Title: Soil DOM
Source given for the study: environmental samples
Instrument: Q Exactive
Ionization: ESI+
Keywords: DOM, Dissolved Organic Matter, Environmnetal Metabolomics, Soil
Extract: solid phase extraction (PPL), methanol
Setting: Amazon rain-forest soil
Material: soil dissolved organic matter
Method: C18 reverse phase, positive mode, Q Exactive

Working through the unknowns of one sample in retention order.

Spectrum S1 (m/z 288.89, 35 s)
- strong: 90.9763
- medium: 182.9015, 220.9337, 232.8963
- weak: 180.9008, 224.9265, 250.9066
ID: Likely inorganic or metal-containing ion. (p = 0.65)

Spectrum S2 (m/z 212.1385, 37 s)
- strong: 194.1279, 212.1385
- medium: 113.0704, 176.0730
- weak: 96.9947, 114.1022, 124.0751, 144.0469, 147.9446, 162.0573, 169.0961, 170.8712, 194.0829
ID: Small ions: 124.0751 C7H10NO+, 114.1022 C5H12N3+, 113.0704 C5H9N2O+.

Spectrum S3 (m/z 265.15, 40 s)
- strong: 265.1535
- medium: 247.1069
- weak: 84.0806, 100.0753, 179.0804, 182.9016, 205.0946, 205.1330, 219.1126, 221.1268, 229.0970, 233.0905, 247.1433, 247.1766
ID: Small ions: 100.0753 C5H10NO+.

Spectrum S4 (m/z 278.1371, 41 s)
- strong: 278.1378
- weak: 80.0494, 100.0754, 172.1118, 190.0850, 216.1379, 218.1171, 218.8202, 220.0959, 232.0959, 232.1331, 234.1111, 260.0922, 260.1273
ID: Small ions: 172.1118 C12H14N+, 100.0754 C5H10NO+, 80.0494 C5H6N+.

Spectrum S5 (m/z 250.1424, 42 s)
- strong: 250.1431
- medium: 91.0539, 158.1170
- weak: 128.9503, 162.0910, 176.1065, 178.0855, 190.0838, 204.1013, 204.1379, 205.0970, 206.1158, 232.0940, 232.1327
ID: Small ions: 158.1170 C8H16NO2+, 91.0539 C7H7+.

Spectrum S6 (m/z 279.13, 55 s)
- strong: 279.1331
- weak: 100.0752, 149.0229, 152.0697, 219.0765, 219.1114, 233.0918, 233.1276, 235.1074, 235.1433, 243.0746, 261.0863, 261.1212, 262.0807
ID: Small ions: 152.0697 C8H10NO2+, 100.0752 C5H10NO+.

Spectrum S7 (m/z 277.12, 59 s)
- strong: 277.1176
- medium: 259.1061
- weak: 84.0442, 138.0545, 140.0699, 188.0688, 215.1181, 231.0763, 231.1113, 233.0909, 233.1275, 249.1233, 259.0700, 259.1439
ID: Small ions: 140.0699 C7H10NO2+, 84.0442 C4H6NO+.

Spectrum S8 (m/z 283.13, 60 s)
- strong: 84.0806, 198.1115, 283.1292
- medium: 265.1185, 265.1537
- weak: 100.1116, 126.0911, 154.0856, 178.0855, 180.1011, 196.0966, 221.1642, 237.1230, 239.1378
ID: Small ions: 154.0856 C8H12NO2+, 126.0911 C7H12NO+, 100.1116 C6H14N+, 84.0806 C5H10N+.

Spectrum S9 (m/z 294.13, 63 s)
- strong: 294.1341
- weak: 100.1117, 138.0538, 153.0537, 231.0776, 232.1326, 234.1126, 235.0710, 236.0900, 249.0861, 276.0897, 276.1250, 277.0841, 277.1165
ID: Small ions: 153.0537 C8H9O3+, 100.1117 C6H14N+.

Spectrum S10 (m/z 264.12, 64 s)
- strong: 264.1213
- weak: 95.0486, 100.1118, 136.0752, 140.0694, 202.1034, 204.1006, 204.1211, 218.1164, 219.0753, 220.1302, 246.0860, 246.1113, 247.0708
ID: Small ions: 136.0752 C8H10NO+, 100.1118 C6H14N+, 95.0486 C6H7O+.

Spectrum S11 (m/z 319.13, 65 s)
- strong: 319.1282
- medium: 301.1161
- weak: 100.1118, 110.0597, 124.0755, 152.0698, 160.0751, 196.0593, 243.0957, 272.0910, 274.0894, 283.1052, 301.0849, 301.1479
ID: Small ions: 152.0698 C8H10NO2+, 124.0755 C7H10NO+, 110.0597 C6H8NO+, 100.1118 C6H14N+.

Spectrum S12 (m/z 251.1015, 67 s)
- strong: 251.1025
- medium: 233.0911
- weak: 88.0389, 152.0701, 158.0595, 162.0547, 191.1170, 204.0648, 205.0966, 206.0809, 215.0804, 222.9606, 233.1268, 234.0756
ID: Small ions: 152.0701 C8H10NO2+, 88.0389 C3H6NO2+.

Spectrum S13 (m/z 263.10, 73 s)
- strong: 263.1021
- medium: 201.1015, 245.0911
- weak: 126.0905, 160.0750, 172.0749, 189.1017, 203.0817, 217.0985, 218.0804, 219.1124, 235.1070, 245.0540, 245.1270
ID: Small ions: 126.0905 C7H12NO+.

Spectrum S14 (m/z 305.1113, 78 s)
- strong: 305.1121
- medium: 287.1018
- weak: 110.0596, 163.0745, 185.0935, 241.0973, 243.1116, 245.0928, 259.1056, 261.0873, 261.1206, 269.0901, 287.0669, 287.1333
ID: Small ions: 110.0596 C6H8NO+.

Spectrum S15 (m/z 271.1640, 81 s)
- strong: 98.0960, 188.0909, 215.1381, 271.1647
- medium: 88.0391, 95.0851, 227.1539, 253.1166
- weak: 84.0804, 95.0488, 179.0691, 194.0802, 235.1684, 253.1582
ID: Small ions: 98.0960 C6H12N+, 95.0851 C7H11+, 95.0488 C6H7O+, 88.0391 C3H6NO2+, 84.0804 C5H10N+.
